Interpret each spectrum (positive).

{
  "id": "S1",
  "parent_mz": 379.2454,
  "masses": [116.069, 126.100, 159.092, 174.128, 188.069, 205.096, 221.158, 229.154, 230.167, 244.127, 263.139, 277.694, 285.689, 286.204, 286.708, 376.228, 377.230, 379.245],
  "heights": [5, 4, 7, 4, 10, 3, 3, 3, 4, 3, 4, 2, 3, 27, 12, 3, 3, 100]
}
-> Small ions: 116.069 C5H10NO2+. No formula scored well. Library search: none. RT 6.3 min.

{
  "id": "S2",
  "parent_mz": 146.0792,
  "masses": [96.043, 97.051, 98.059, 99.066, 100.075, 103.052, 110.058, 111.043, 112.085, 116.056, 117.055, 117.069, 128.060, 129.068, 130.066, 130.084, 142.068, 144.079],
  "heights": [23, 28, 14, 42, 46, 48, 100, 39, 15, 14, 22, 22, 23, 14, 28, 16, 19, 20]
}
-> Best ion formula, uncertain: C6H12NO3+. Estimated probability 0.82. RT 6.4 min.
Annotated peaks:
96.043 C5H6NO+ loss of CH6O2
98.059 C5H8NO+ loss of CH4O2
100.075 C5H10NO+ loss of CH2O2
110.058 C6H8NO+ loss of 2 H2O
111.043 C6H7O2+ loss of H2O + NH3
117.055 C5H9O3+ loss of CH3N

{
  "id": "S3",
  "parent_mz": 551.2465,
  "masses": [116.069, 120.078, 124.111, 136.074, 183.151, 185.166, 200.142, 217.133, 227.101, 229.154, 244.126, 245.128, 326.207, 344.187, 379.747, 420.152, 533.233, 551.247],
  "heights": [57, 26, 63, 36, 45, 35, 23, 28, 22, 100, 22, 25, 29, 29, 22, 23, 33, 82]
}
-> Best ion formula, uncertain: C29H35N4O7+. Estimated probability 0.54. RT 6.5 min.
Annotated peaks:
116.069 C5H10NO2+
120.078 C8H10N+
124.111 C8H14N+
136.074 C8H10NO+
200.142 C14H18N+
217.133 C13H17N2O+
227.101 C10H15N2O4+
244.126 C10H18N3O4+
533.233 C29H33N4O6+ loss of H2O
551.247 C29H35N4O7+ precursor

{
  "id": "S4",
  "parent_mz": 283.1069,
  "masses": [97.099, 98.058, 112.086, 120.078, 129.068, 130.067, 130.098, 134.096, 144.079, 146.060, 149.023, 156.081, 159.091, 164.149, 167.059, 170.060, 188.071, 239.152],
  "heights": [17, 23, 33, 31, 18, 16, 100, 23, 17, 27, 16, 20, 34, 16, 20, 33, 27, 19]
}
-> Candidate ion formulas, none certain: C16H15N2O3+, score 0.66. Top candidate: [M+H]+ of C16H14N2O3. Under C16H15N2O3+: peaks explained: 170.060 C11H8NO+, 167.059 C11H7N2+, 159.091 C10H11N2+, 156.081 C11H10N+, 149.023 C8H5O3+, 146.060 C9H8NO+, 144.079 C10H10N+, 129.068 C10H9+, 120.078 C8H10N+, 98.058 C5H8NO+. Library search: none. RT 6.5 min.

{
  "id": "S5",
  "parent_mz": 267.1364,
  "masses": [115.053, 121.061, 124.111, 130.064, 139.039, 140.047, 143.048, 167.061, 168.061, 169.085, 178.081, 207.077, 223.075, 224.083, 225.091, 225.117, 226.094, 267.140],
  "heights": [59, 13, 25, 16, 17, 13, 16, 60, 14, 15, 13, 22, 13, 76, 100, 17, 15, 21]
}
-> Best ion formula, uncertain: C18H19O2+. Estimated probability 0.59. RT 6.6 min.
Annotated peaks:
115.053 C9H7+ loss of C9H12O2
143.048 C10H7O+ loss of C8H12O
207.077 C15H11O+ loss of C3H8O
223.075 C15H11O2+ loss of C3H8
225.091 C15H13O2+ loss of C3H6

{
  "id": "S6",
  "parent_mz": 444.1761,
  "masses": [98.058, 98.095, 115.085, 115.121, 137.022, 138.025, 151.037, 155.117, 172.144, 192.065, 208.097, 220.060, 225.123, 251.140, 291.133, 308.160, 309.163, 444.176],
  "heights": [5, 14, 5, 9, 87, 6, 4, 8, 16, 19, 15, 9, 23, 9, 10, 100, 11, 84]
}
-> [M+H]+ of C22H25N3O7, probably Photobactin, CC1OC(c2cccc(O)c2O)=NC1C(=O)NCCCCNC(=O)c1cccc(O)c1O. Class: Benzene and substituted derivatives. Estimated probability 0.76. RT 6.7 min.
Annotated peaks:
98.058 C5H8NO+
98.095 C6H12N+
115.085 C5H11N2O+
115.121 C6H15N2+
137.022 C7H5O3+ (*C(=O)c1cccc(O)c1O)
151.037 C8H7O3+
155.117 C8H15N2O+
172.144 C8H18N3O+
192.065 C10H10NO3+
208.097 C11H14NO3+ (*CCCCNC(=O)c1cccc(O)c1O)
220.060 C11H10NO4+ (*C(=O)C1N=C(c2cccc(O)c2O)OC1C)
251.140 C18H19O+ loss of C4H7N3O6
444.176 C22H26N3O7+ precursor
Possible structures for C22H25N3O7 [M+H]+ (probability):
Photobactin, CC1OC(c2cccc(O)c2O)=NC1C(=O)NCCCCNC(=O)c1cccc(O)c1O 76%
something else 24%

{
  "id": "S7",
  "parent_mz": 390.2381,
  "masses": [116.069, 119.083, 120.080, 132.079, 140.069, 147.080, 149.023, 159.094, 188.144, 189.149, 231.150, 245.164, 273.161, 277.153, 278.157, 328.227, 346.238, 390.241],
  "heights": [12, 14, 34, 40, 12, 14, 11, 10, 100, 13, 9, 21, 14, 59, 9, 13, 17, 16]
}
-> Best ion formula, uncertain: C21H32N3O4+. Estimated probability 0.78. RT 6.8 min.
Annotated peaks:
116.069 C5H10NO2+
119.083 C9H11+
120.080 C8H10N+
132.079 C9H10N+
140.069 C7H10NO2+
147.080 C10H11O+
149.023 C8H5O3+
188.144 C13H18N+
245.164 C15H21N2O+ loss of C6H11NO3
277.153 C15H21N2O3+ loss of C6H11NO

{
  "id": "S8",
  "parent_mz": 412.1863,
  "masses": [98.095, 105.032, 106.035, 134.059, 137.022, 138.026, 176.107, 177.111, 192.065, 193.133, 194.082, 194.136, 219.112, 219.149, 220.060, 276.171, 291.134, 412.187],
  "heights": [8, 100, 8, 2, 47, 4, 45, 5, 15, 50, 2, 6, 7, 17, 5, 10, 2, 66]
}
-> C22H26N3O5+; most likely C22H25N3O5 as [M+H]+. No structure assigned. Estimated probability 0.83. RT 6.9 min.
Annotated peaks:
98.095 C6H12N+
105.032 C7H5O+
137.022 C7H5O3+
176.107 C11H14NO+
192.065 C10H10NO3+
193.133 C11H17N2O+
219.149 C13H19N2O+ loss of C9H7NO4
220.060 C11H10NO4+ loss of C11H16N2O
412.187 C22H26N3O5+ precursor
Possible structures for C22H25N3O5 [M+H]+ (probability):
CC1OC(c2cccc(O)c2O)=NC1C(=O)NCCCCNC(=O)c1ccccc1 (in silico) 22%
something else 78%

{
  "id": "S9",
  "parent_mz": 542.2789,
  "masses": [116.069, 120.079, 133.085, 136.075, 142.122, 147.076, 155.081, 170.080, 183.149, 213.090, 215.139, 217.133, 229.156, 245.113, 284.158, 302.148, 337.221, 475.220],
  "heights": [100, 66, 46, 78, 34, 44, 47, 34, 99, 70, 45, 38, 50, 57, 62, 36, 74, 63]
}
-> Small ions: 116.069 C5H10NO2+. No formula scored well. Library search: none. RT 6.9 min.

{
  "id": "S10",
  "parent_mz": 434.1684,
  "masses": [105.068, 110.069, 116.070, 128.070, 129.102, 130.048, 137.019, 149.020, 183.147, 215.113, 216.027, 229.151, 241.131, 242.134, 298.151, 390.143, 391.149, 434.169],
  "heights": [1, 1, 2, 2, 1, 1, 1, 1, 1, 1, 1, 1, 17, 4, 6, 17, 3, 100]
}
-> C22H25N3NaO5+; most likely C22H25N3O5 as [M+Na]+. No structure assigned. This ion alone may not settle the call. Estimated probability 0.76. RT 6.9 min.
Annotated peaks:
116.070 C5H10NO2+
128.070 C6H10NO2+
129.102 C6H13N2O+
183.147 C10H19N2O+
434.169 C22H25N3NaO5+ precursor

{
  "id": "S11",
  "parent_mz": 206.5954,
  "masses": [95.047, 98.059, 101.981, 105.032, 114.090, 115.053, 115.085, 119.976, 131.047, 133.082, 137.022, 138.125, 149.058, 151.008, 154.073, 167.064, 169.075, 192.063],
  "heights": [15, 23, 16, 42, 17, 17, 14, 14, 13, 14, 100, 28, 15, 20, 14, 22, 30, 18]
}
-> No formula scored well. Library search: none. RT 7.0 min.

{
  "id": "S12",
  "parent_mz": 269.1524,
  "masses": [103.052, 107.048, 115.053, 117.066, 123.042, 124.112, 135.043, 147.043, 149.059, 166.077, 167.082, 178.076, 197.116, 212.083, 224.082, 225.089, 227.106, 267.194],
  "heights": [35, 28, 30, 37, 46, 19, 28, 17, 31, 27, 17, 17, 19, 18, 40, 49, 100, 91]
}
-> Best ion formula, uncertain: C18H21O2+. Estimated probability 0.57. RT 7.0 min.
Annotated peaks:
103.052 C8H7+ loss of C10H14O2
107.048 C7H7O+ loss of C11H14O
115.053 C9H7+ loss of C9H14O2
123.042 C7H7O2+ loss of C11H14
135.043 C8H7O2+ loss of C10H14
147.043 C9H7O2+ loss of C9H14
149.059 C9H9O2+ loss of C9H12
225.089 C15H13O2+ loss of C3H8
227.106 C15H15O2+ loss of C3H6

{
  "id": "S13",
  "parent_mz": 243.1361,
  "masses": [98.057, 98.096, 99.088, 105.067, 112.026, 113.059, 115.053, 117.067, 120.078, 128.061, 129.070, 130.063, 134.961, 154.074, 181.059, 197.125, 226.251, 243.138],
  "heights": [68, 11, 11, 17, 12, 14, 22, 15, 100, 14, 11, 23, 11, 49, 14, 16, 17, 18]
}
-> Small ions: 98.096 C6H12N+. No formula scored well. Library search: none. RT 7.0 min.

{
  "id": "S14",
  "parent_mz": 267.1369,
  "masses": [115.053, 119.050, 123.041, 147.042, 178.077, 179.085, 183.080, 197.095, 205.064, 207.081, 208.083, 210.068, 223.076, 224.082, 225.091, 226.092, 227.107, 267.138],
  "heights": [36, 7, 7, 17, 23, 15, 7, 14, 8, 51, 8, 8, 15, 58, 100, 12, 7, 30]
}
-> Reads as calcium adduct ion (CaC15H24Na+). Estimated probability 0.63. RT 7.0 min.

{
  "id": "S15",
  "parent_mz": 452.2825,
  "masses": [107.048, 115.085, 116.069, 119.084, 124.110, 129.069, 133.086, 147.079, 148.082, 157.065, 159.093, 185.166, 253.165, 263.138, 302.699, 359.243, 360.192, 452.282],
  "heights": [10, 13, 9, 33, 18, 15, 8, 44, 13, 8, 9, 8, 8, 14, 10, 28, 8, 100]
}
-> Small ions: 129.069 C10H9+, 116.069 C5H10NO2+, 115.085 C5H11N2O+. No formula scored well. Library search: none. RT 7.0 min.

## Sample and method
Species: Photorhabdus
Mass spectrometer: impact
Preparation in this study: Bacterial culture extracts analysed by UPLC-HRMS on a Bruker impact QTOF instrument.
Data set: Xenorhabdus Photorhabdus GoetheUni
